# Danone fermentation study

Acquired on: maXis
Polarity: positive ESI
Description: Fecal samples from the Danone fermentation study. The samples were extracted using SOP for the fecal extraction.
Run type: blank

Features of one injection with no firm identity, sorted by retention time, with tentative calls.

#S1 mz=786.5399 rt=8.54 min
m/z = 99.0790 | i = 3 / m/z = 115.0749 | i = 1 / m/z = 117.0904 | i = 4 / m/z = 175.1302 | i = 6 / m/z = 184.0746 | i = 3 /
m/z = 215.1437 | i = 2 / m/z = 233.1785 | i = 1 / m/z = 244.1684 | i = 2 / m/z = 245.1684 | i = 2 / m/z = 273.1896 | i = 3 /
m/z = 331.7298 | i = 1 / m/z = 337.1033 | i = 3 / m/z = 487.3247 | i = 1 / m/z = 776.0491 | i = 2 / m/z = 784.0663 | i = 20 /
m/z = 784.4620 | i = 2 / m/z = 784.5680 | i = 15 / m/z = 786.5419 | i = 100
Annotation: Best ion formula, uncertain: C46H77NO7P+. A better scan would help confirm this.

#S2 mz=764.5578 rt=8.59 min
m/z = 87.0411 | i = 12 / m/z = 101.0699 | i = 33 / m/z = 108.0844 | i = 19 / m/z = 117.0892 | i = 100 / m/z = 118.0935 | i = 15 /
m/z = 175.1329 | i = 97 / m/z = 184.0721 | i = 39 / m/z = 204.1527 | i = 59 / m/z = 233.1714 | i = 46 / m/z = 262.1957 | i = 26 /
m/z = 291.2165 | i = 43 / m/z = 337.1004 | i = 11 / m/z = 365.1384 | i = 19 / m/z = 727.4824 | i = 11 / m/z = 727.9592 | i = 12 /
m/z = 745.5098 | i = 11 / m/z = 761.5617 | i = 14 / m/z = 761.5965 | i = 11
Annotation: Best ion formula, uncertain: C44H79NO7P+.

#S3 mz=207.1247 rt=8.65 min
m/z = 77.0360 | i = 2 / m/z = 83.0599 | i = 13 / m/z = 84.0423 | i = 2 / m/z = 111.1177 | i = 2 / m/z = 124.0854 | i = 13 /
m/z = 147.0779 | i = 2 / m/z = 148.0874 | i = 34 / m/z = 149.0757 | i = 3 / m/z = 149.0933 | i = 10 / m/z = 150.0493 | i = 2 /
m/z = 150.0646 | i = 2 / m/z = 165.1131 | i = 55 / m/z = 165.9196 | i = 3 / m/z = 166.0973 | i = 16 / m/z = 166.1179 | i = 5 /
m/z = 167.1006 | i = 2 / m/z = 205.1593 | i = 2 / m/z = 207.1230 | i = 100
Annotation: C10H15N4O+; most likely C10H14N4O as [M+H]+. No structure assigned. A better scan would help confirm this. (p = 0.74).
Peak assignments: 207.1230 C10H15N4O+ (precursor); 166.0973 C8H12N3O+; 165.1131 C8H13N4+; 148.0874 C8H10N3+; 83.0599 C4H7N2+

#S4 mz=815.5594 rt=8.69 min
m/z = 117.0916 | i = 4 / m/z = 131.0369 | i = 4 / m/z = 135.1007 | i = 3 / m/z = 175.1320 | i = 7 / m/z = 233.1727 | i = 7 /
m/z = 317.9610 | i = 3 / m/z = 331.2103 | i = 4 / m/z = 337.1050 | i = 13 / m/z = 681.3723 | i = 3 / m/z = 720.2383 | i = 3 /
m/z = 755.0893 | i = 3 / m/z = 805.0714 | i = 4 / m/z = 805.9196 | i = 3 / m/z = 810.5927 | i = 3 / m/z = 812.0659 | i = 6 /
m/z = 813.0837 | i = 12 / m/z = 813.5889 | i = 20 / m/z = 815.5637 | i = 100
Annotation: Low-mass fragments fit 135.1007 C6H15O3+, 117.0916 C6H13O2+. No confident formula. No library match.

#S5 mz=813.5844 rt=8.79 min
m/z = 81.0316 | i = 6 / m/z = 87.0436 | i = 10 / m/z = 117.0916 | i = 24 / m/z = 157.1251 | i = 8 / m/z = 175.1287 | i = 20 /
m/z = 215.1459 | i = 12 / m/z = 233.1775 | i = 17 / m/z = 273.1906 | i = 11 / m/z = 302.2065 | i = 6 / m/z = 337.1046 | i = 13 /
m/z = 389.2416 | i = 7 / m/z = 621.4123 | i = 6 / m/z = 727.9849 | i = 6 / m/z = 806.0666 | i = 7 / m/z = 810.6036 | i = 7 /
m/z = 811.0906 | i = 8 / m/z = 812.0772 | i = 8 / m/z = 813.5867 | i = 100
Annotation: Low-mass fragments fit 117.0916 C6H13O2+, 87.0436 C4H7O2+. No confident formula. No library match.

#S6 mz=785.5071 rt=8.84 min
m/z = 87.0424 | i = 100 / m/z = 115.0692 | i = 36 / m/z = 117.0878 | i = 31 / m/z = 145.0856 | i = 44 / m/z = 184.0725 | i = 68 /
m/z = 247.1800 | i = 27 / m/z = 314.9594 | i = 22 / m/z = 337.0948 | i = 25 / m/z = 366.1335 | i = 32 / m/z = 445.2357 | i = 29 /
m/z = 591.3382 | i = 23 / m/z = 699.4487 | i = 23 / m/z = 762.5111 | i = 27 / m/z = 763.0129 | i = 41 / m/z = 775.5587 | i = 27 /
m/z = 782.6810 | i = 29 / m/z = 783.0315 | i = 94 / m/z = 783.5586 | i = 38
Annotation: Best ion formula, uncertain: C41H74N2O10P+.

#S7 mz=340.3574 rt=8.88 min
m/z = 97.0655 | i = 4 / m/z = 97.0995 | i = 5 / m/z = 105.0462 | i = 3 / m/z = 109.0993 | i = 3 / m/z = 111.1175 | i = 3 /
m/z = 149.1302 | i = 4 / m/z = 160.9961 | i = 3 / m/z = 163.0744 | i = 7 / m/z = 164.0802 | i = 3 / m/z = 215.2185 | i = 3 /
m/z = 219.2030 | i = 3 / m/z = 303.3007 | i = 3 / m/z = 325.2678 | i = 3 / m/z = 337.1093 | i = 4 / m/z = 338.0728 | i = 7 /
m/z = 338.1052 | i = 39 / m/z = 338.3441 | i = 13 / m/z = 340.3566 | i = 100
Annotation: Low-mass fragments fit 111.1175 C8H15+, 97.0655 C6H9O+. No confident formula. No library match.

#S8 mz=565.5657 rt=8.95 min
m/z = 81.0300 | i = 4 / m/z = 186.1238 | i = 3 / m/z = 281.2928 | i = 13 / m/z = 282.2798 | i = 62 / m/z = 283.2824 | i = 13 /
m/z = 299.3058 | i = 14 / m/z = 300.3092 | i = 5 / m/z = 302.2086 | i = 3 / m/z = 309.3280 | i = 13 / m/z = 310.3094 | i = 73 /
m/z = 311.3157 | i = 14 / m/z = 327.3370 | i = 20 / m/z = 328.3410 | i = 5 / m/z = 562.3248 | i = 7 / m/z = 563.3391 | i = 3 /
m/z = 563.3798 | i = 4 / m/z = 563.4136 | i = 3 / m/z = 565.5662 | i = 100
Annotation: Likely N-[2-(hexadecanoylamino)ethyl]octadecanamide, CCCCCCCCCCCCCCCCCC(=O)NCCNC(=O)CCCCCCCCCCCCCCC or a close isomer (C36H72N2O2, [M+H]+). A better scan would help confirm this. (p = 0.74).
Peak assignments: 565.5662 C36H73N2O2+ (precursor); 327.3370 C20H43N2O+; 310.3094 C20H40NO+; 299.3058 C18H39N2O+; 282.2798 C18H36NO+
Chance of each structure for C36H72N2O2 [M+H]+: 0.74 N-[2-(hexadecanoylamino)ethyl]octadecanamide, CCCCCCCCCCCCCCCCCC(=O)NCCNC(=O)CCCCCCCCCCCCCCC; 0.26 something else

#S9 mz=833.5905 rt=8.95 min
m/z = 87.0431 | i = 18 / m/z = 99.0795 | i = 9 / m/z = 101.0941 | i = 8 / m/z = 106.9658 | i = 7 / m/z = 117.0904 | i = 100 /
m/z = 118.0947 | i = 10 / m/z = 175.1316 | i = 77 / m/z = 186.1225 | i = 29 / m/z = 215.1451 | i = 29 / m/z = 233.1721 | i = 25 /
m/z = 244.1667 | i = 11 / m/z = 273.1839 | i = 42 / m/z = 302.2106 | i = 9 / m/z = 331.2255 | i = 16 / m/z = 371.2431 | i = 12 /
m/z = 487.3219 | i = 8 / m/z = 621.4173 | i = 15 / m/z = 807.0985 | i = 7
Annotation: Low-mass fragments fit 87.0431 C4H7O2+. No confident formula. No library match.

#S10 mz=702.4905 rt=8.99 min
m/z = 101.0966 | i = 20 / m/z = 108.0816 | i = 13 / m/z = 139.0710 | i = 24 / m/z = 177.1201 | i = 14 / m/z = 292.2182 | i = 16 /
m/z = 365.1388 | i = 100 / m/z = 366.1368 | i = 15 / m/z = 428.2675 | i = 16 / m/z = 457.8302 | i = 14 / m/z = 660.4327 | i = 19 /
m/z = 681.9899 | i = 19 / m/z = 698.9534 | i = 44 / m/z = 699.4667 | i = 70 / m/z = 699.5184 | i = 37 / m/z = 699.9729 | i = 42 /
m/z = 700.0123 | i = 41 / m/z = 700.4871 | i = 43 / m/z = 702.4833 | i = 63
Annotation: Low-mass fragments fit 108.0816 C7H10N+, 101.0966 C6H13O+. No confident formula. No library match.

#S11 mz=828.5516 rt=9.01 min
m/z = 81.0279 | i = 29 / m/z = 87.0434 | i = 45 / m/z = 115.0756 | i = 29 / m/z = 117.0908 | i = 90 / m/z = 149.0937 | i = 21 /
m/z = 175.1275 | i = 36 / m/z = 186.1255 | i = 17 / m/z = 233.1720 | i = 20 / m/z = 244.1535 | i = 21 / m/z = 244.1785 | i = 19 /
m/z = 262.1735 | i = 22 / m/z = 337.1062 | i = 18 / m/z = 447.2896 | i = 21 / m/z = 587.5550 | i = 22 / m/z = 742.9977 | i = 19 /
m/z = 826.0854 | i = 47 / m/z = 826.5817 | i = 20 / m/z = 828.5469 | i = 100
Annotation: Low-mass fragments fit 115.0756 C6H11O2+, 87.0434 C4H7O2+. No confident formula. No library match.

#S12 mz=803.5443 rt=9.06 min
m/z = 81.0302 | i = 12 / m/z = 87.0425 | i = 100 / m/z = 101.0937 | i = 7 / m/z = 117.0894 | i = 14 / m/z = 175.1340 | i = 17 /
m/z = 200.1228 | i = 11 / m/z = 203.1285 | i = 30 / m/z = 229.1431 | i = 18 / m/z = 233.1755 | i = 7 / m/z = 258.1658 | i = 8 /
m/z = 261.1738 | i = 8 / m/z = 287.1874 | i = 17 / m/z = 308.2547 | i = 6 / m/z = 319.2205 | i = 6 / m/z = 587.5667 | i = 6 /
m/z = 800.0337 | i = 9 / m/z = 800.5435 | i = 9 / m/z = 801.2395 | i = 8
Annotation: Best ion formula, uncertain: C48H76NaO8+. A better scan would help confirm this.

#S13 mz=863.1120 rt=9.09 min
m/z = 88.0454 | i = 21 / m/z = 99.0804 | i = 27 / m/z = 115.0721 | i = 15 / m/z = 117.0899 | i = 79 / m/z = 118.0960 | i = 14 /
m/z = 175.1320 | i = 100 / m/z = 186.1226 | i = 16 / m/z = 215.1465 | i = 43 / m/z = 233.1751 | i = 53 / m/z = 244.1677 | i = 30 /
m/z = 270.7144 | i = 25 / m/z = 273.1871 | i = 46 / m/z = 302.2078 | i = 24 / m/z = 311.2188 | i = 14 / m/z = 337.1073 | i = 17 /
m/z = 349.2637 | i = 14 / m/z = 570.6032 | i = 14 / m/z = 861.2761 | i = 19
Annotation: Low-mass fragments fit 99.0804 C6H11O+. No confident formula. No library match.

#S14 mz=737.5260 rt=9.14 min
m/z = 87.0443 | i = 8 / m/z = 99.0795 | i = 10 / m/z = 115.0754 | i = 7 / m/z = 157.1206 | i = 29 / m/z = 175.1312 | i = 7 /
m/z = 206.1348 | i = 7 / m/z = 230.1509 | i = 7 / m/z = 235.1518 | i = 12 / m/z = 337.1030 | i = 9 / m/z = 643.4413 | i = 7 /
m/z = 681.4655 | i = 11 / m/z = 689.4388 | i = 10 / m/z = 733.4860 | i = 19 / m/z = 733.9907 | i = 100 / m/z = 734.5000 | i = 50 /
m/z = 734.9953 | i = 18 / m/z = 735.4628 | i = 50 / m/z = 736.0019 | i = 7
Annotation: Losses from the precursor: C4H8 to 681.4655. Low-mass fragments fit 115.0754 C6H11O2+, 87.0443 C4H7O2+. No confident formula. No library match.

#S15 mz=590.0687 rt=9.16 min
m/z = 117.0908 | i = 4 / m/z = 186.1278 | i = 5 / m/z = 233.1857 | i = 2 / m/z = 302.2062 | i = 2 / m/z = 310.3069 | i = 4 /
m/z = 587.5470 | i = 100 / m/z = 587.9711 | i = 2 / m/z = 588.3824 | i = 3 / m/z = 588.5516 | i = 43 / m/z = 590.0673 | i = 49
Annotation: Likely inorganic or metal-containing ion. A better scan would help confirm this. (p = 0.78)

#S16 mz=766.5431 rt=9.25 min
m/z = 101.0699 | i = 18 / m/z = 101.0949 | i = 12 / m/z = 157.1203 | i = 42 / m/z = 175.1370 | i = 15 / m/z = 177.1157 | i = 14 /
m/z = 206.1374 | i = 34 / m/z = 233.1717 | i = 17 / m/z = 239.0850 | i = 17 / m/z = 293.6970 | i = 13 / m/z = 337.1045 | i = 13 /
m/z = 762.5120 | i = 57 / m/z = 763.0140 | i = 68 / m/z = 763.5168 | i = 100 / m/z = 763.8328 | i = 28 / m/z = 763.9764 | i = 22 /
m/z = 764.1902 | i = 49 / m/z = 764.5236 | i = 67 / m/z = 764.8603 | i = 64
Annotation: Best ion formula, uncertain: C43H77NO8P+. A better scan would help confirm this. Some main peaks are unassigned, so the spectrum may be mixed.

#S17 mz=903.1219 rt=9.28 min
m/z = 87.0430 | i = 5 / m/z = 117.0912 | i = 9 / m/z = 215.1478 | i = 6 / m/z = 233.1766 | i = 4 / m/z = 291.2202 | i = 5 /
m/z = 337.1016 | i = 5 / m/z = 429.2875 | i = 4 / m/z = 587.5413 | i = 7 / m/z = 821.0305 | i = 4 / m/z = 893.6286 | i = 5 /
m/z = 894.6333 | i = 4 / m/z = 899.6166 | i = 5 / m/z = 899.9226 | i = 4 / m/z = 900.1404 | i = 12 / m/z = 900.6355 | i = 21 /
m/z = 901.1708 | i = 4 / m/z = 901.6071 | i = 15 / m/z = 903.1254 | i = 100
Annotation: Low-mass fragments fit 117.0912 C6H13O2+, 87.0430 C4H7O2+. No confident formula. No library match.

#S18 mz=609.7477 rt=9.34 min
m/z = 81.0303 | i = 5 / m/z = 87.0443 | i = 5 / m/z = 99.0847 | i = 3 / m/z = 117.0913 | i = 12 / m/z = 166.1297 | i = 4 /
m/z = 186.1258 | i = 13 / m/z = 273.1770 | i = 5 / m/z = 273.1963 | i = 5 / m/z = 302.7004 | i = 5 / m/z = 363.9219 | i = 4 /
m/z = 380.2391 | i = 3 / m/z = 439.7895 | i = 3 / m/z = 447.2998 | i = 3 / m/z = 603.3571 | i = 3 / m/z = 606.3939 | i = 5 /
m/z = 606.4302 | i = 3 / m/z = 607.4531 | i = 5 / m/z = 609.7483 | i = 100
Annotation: Low-mass fragments fit 117.0913 C6H13O2+, 87.0443 C4H7O2+. No confident formula. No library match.

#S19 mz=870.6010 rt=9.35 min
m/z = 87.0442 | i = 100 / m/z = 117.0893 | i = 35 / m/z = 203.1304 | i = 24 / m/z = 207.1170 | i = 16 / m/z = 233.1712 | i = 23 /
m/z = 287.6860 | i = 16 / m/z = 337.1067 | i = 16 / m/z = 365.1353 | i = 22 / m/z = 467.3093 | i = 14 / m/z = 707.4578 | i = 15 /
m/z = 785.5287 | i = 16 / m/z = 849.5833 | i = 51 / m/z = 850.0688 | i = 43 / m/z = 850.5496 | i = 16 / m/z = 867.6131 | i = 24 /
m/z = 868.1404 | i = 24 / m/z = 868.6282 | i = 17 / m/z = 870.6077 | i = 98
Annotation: Low-mass fragments fit 87.0442 C4H7O2+. No confident formula. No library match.

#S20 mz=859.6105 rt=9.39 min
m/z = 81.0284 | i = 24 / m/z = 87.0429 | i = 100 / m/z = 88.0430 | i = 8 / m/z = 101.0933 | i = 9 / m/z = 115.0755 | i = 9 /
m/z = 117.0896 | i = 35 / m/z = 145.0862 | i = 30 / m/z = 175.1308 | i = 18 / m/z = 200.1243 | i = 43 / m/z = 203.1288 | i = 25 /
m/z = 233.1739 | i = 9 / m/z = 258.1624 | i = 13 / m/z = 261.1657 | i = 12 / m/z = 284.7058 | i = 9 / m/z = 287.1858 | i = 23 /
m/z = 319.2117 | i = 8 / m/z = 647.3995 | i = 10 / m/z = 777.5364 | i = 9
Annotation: Low-mass fragments fit 145.0862 C7H13O3+, 115.0755 C6H11O2+. No confident formula. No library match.

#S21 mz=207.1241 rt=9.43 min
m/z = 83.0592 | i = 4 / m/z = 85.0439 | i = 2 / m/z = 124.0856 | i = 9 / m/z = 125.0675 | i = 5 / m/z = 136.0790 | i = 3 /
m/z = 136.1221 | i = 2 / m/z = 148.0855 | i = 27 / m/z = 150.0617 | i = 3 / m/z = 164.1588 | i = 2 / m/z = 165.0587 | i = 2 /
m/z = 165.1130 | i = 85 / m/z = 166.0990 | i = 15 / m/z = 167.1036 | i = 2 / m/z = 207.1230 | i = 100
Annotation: C10H15N4O+; most likely C10H14N4O as [M+H]+. No structure assigned. A better scan would help confirm this. (p = 0.89).
Peak assignments: 207.1230 C10H15N4O+ (precursor); 165.1130 C8H13N4+

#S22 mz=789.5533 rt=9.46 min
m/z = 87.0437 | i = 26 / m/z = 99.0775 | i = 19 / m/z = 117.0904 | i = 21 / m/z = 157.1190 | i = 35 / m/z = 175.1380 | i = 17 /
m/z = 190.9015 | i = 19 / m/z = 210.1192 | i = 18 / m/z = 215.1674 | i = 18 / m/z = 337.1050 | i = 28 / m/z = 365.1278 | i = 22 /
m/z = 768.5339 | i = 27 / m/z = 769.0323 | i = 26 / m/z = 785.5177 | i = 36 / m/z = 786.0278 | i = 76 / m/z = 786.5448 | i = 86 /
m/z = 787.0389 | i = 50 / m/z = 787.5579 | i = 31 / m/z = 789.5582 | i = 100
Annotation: Low-mass fragments fit 87.0437 C4H7O2+. No confident formula. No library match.

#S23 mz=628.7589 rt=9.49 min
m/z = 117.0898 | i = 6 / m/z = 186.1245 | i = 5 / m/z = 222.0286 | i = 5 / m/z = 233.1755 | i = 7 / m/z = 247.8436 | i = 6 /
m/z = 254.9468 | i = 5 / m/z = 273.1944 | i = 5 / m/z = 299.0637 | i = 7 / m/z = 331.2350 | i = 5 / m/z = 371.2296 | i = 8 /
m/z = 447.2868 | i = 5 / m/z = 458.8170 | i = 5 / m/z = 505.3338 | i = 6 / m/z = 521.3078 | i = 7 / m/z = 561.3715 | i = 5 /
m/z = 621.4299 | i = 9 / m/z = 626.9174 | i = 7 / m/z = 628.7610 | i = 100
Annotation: Likely inorganic or metal-containing ion. A better scan would help confirm this. (p = 0.67)

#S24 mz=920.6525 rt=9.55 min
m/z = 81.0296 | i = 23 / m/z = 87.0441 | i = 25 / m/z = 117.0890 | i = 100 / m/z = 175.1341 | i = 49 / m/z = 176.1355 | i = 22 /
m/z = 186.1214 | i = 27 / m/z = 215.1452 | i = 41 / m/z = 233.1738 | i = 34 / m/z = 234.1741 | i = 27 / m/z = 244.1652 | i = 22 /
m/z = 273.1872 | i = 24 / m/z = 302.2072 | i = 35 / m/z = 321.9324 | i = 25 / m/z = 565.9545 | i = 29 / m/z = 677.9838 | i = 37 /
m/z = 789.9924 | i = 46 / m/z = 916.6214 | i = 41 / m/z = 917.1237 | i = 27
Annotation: Low-mass fragments fit 87.0441 C4H7O2+. No confident formula. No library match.

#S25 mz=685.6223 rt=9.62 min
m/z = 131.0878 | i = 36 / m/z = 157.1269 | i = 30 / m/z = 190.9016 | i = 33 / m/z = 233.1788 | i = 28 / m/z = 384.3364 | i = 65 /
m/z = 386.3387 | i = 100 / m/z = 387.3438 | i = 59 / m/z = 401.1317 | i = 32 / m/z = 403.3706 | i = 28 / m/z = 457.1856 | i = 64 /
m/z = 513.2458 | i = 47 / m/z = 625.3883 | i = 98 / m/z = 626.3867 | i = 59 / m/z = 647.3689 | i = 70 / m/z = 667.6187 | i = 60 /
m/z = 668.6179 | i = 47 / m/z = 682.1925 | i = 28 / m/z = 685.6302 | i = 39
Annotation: Best ion formula, uncertain: C44H81N2O3+. A better scan would help confirm this.
